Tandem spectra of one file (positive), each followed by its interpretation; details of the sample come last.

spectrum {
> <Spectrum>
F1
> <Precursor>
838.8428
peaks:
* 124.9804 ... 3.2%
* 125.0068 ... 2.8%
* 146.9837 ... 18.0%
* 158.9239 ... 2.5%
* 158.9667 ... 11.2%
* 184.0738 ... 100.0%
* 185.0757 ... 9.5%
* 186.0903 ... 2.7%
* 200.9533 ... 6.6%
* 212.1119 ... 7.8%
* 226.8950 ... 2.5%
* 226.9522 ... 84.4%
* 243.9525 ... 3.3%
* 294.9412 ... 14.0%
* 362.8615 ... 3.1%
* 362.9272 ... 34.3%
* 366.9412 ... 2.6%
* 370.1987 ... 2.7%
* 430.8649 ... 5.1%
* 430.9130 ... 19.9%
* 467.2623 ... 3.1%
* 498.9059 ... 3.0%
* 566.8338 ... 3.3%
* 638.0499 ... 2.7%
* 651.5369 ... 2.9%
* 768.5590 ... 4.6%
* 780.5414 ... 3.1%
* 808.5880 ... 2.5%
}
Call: Likely salt cluster ion: C12H8O20F6Na11+. A better scan would help confirm this. Observed at 10.2 min.

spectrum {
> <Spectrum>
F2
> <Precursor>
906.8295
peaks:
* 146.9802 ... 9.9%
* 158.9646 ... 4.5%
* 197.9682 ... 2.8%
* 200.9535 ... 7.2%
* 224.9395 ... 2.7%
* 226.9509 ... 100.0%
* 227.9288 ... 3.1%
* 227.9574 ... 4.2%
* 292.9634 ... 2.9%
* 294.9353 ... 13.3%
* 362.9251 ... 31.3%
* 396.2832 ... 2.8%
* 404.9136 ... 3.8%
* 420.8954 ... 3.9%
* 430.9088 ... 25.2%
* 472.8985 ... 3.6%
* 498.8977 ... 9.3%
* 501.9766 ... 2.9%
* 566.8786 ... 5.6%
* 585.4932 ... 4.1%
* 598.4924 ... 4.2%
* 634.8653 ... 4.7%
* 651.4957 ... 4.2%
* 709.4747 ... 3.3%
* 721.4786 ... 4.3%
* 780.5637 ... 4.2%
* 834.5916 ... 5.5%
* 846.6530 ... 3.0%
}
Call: Likely salt cluster ion: C13H13O26Na14+. A better scan would help confirm this. Observed at 10.3 min.

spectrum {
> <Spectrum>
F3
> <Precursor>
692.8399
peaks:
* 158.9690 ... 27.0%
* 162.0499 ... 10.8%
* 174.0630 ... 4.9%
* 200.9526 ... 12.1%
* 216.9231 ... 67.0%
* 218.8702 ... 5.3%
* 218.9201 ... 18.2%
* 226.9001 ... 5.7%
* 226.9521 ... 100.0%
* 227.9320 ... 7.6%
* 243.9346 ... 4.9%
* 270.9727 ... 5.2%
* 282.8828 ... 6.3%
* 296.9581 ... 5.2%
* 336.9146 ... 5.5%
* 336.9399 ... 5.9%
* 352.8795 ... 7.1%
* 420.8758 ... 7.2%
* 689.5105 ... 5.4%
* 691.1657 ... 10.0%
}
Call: Likely inorganic or metal-containing ion. Observed at 10.3 min.

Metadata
Source given for the study: animalia
Acquired on: maXis
Preparation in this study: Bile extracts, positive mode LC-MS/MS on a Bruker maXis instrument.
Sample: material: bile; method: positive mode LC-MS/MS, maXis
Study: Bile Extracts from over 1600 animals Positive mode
Tags: Bile Acids, Animals, Bile Salts
